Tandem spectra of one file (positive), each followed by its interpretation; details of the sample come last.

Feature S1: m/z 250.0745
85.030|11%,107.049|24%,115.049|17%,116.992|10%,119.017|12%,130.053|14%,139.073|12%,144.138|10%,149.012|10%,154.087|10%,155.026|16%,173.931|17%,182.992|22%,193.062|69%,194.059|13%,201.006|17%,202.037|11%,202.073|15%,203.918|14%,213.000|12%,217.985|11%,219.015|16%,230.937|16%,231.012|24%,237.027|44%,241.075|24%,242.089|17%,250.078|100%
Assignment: By mass alone: 85.030 C4H5O2+. RT 2.6 min.

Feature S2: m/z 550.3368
89.062|8%,133.086|14% <C6H13O3+>,140.039|10%,177.115|11%,195.121|10% <C8H19O5+>,208.114|8% <C15H14N+>,210.070|8%,219.100|12% <C13H15O3+>,247.098|10% <C14H15O4+>,320.151|10%,324.123|8%,375.959|10%,414.946|8%,429.132|12%,451.451|9%,481.219|14%,481.260|50%,482.268|13%,502.226|10%,506.812|9%,526.997|22%,533.312|100% <C23H49O13+ loss of NH3>,533.375|8%,534.313|18% <C22H48NO13+ loss of CH4>,534.342|17%,535.308|11%,546.964|9%,548.317|9%
Assignment: Best ion formula, uncertain: C23H52NO13+. A better scan would help confirm this. (p = 0.72). RT 2.7 min.

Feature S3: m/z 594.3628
87.045|3%,89.059|8% <C4H9O2+>,123.042|3%,133.086|23% <C6H13O3+>,145.089|4%,164.099|3%,177.108|14%,189.110|6%,207.115|3%,233.137|3%,277.163|4% <C13H25O6+>,283.169|6% <C19H23O2+>,285.059|3%,313.106|3%,313.930|3%,383.220|4%,399.366|3%,432.159|3%,477.267|4% <C23H41O10+>,479.754|3%,494.540|3%,495.375|3%,525.284|6%,526.290|6%,543.977|4%,577.343|100% <C25H53O14+ loss of NH3>,578.342|19% <C24H52NO14+ loss of CH4>,594.370|96% <C25H56NO14+ (precursor)>
Assignment: Likely formula C25H52O14 ([M+NH4]+, ion C25H56NO14+). A better scan would help confirm this. (p = 0.77). RT 2.8 min.

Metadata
Sample origin: Homo sapiens
Instrument: maXis
Clinical group: healthy
Material: facial skin swab
Method: C18 reverse phase, ESI positive, maXis
Extract: ethanol-water 1:1
Study: Shiseido skin samples
Accession: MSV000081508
